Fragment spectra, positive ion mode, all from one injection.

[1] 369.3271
369.327 999 precursor
187.123 865 C12H15N2+
354.303 117 C24H38N2+•
188.126 97
199.123 49 C13H15N2+
213.140 46
186.115 44
200.132 42
ID: Best ion formula, uncertain: C25H41N2+. This scan alone may not settle the call. Estimated probability 0.79. RT 9.2 min.

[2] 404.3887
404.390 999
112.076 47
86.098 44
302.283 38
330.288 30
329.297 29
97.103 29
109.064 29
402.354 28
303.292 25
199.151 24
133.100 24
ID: Best ion formula, uncertain: C27H50NO+. RT 9.2 min.

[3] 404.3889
404.388 999 precursor
112.076 220 C6H10NO+
86.097 58 C5H12N+
154.122 45 C9H16NO+
109.102 27 C8H13+
69.067 20
95.049 20 C6H7O+
133.102 19 C10H13+
84.082 18 C5H10N+
138.091 18 C8H12NO+
168.137 17
107.087 16
319.301 16
97.103 13
95.082 12
222.183 12
81.071 11 C6H9+
210.182 10
196.171 10 C12H22NO+
91.055 9 C7H7+
137.058 9
ID: Tentatively the lipid FA 22:2 amide of piperidine (C27H49NO, [M+H]+). Estimated probability 0.61. RT 9.3 min.

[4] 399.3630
109.065 999 C7H9O+
97.065 769 C6H9O+
399.361 552 precursor
123.080 263 C8H11O+
177.129 149 C12H17O+
135.116 140
381.353 137 C28H45+ (H2O lost)
161.132 113 C12H17+
163.150 113
107.085 111 C8H11+
149.132 99 C11H17+
95.086 97 C7H11+
109.101 95 C8H13+
147.118 87 C11H15+
137.096 85 C9H13O+
79.054 81 C6H7+
185.132 75 C14H17+
81.071 71 C6H9+
133.102 69 C10H13+
98.068 65
213.165 64 C16H21+
163.112 64 C11H15O+
110.067 62
123.117 62 C9H15+
159.114 62
199.074 60
105.071 60
231.175 56 C16H23O+
382.349 55
199.147 50
97.103 47
119.087 47
121.102 46 C9H13+
180.101 40
ID: Tentatively campest-4-en-3-one, CC(C)C(C)CCC(C)C1CCC2C3CCC4=CC(=O)CCC4(C)C3CCC12C (C28H46O, [M+H]+). Likely class: Steroids and steroid derivatives. Estimated probability 0.67. RT 9.3 min.
Ranked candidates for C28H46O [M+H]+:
- campest-4-en-3-one, CC(C)C(C)CCC(C)C1CCC2C3CCC4=CC(=O)CCC4(C)C3CCC12C 0.67
- CCC(C)CCCC(C)C1CCC2C3CCC4=CC(=O)CCC4(C)C3CCC12C 0.03
- not listed 0.30

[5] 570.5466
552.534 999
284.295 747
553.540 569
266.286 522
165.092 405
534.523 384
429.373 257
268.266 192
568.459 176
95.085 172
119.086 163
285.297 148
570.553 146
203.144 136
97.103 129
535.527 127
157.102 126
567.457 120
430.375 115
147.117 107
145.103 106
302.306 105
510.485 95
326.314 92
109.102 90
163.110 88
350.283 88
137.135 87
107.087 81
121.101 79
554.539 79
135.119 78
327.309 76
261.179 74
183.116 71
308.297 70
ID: Composition C35H72NO4+; not identified further. RT 9.4 min.

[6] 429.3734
165.091 999 C10H13O2+
164.083 183 C10H12O2+•
205.123 125 C13H17O2+
166.095 112
177.091 101 C11H13O2+
191.107 94 C12H15O2+
163.112 93 C11H15O+
429.373 74 precursor
149.096 73 C10H13O+
137.096 46 C9H13O+
219.138 44 C14H19O2+
ID: Likely formula C29H48O2 ([M+H]+, ion C29H49O2+). Likely class: Prenol lipids. Estimated probability 0.74. RT 9.4 min.
Ranked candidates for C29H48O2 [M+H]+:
- C=C(C)CCCC(C)CCCC(C)CCCC1(C)CCc2c(C)c(O)c(C)c(C)c2O1 0.30
- C=C(C)C(CCC(C)CCCC(C)C)CCC1(C)CCc2c(C)c(O)c(C)c(C)c2O1 0.03
- not listed 0.67

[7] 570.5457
552.535 999 C35H70NO3+ (H2O lost)
284.296 814 C18H38NO+
266.285 442 C18H36N+
553.538 407
534.524 378 C35H68NO2+ (2 H2O lost)
285.299 161
535.529 154
268.264 127 C17H34NO+
302.306 104 C18H40NO2+
570.547 91 precursor
554.541 87
326.306 87 C20H40NO2+
267.288 77
254.284 66 C17H36N+
109.102 59 C8H13+
95.086 59 C7H11+
298.312 52
308.295 46 C20H38NO+
97.102 43 C7H13+
123.117 43 C9H15+
516.516 41 C35H66NO+ (3 H2O lost)
ID: Tentatively the lipid Cer 35:0;O3 (C35H71NO4, [M+H]+). Estimated probability 0.52. RT 9.4 min.

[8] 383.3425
383.342 999 precursor
187.123 622 C12H15N2+
381.328 156
368.320 85 C25H40N2+•
188.126 84
173.107 46 C11H13N2+
174.115 42
211.121 39
200.131 37
186.115 36
199.122 31
213.138 29 C14H17N2+
ID: Best ion formula, uncertain: C26H43N2+. Estimated probability 0.84. RT 9.4 min.

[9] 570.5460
552.535 999 C35H70NO3+ (H2O lost)
284.295 841 C18H38NO+
266.284 435 C18H36N+
534.526 407 C35H68NO2+ (2 H2O lost)
553.539 395
285.298 160
535.528 154
268.264 138 C17H34NO+
570.544 97 precursor
267.288 96
302.306 95 C18H40NO2+
326.305 87 C20H40NO2+
554.540 85
254.286 82 C17H36N+
95.086 75 C7H11+
516.514 62 C35H66NO+ (3 H2O lost)
109.102 57 C8H13+
81.071 45
165.091 43 C10H13O2+
310.275 41 C19H36NO2+
ID: Tentatively the lipid Cer 35:0;O3 (C35H71NO4, [M+H]+). Estimated probability 0.52. RT 9.5 min.

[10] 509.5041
282.280 999 C18H36NO+
254.248 961 C16H32NO+
283.283 254
226.216 203 C14H28NO+
310.310 170 C20H40NO+
255.251 165
271.275 164 C16H35N2O+
281.295 145 C18H37N2+
299.306 138 C18H39N2O+
253.264 137 C16H33N2+
311.313 52
509.504 49 precursor
243.243 43 C14H31N2O+
300.309 41
ID: [M+H]+ of C32H64N2O2; a weak lead is N-[2-(tetradecanoylamino)ethyl]hexadecanamide, CCCCCCCCCCCCCCCC(=O)NCCNC(=O)CCCCCCCCCCCCC or something close to it. Likely class: Fatty Acyls. Estimated probability 0.50. RT 9.5 min.
Ranked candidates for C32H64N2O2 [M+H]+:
- N-[2-(tetradecanoylamino)ethyl]hexadecanamide, CCCCCCCCCCCCCCCC(=O)NCCNC(=O)CCCCCCCCCCCCC 0.50
- not listed 0.50

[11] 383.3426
383.342 999 precursor
187.123 514 C12H15N2+
188.127 57
173.108 52 C11H13N2+
368.319 51
213.137 32
186.114 29
199.123 29 C13H15N2+
200.130 26
174.114 23
ID: Best ion formula, uncertain: C26H43N2+. Estimated probability 0.82. RT 9.5 min.

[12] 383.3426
383.342 999 precursor
187.123 641 C12H15N2+
188.126 91
368.319 87 C25H40N2+•
213.139 43 C14H17N2+
200.130 40
186.115 37
199.124 30 C13H15N2+
ID: Best ion formula, uncertain: C26H43N2+. Estimated probability 0.82. RT 9.5 min.

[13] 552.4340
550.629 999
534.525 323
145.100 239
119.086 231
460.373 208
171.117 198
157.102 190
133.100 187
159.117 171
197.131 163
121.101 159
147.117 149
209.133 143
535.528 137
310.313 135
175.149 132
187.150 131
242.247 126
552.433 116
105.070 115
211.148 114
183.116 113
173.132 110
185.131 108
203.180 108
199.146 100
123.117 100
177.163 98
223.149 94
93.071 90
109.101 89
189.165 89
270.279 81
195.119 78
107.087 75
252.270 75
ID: Low-mass fragments fit 171.117 C13H15+, 159.117 C12H15+, 157.102 C12H13+, 147.117 C11H15+, 123.117 C9H15+, 121.101 C9H13+, 109.101 C8H13+, 105.070 C8H9+. RT 9.5 min.

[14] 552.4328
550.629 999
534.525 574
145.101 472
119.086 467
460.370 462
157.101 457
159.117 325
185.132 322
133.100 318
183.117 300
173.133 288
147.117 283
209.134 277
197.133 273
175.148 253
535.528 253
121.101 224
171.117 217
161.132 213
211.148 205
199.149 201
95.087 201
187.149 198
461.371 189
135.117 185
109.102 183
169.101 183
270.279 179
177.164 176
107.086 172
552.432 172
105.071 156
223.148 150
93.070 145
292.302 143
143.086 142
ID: Low-mass fragments fit 173.133 C13H17+, 171.117 C13H15+, 169.101 C13H13+, 161.132 C12H17+, 159.117 C12H15+, 157.101 C12H13+, 147.117 C11H15+, 145.101 C11H13+, 143.086 C11H11+, 135.117 C10H15+, 121.101 C9H13+, 119.086 C9H11+, 109.102 C8H13+, 107.086 C8H11+, 93.070 C7H9+. RT 9.5 min.

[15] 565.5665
282.280 999 C18H36NO+
310.311 929 C20H40NO+
311.314 248
299.306 229 C18H39N2O+
283.283 222
327.337 206 C20H43N2O+
264.270 201 C18H34N+
309.327 186 C20H41N2+
281.296 182 C18H37N2+
565.565 76 precursor
300.309 59
328.341 48
209.120 40
ID: Likely N-[2-(hexadecanoylamino)ethyl]octadecanamide, CCCCCCCCCCCCCCCCCC(=O)NCCNC(=O)CCCCCCCCCCCCCCC or a close isomer (C36H72N2O2, [M+H]+). Likely class: Fatty Acyls. Estimated probability 0.73. RT 9.8 min.
Ranked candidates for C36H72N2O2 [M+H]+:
- N-[2-(hexadecanoylamino)ethyl]octadecanamide, CCCCCCCCCCCCCCCCCC(=O)NCCNC(=O)CCCCCCCCCCCCCCC 0.73
- not listed 0.27

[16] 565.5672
310.311 999 C20H40NO+
282.280 992 C18H36NO+
299.306 227 C18H39N2O+
311.314 226
283.283 200
327.337 200 C20H43N2O+
309.327 174 C20H41N2+
281.296 164 C18H37N2+
209.117 105
264.269 80 C18H34N+
565.564 79 precursor
237.112 79
328.340 64
300.309 48
ID: Likely N-[2-(hexadecanoylamino)ethyl]octadecanamide, CCCCCCCCCCCCCCCCCC(=O)NCCNC(=O)CCCCCCCCCCCCCCC or a close isomer (C36H72N2O2, [M+H]+). Likely class: Fatty Acyls. Estimated probability 0.73. RT 9.8 min.
Ranked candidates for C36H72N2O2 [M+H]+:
- N-[2-(hexadecanoylamino)ethyl]octadecanamide, CCCCCCCCCCCCCCCCCC(=O)NCCNC(=O)CCCCCCCCCCCCCCC 0.73
- not listed 0.27
